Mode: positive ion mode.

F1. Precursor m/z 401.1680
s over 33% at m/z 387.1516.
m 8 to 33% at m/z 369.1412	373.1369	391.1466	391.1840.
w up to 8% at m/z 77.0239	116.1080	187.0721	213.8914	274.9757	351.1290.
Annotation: Mass differences fit C2H4 to 373.1369. By mass alone: 77.0239 C2H5O3+. Elutes at 20.6 min.

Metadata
Sample origin: Pseudomonas monteilii
MS platform: Q Exactive
Preparation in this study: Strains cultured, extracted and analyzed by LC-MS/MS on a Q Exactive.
Sample metadata: strain: AAU-SR45B
Project: Tiny Earth JGI strains Batch 1
MassIVE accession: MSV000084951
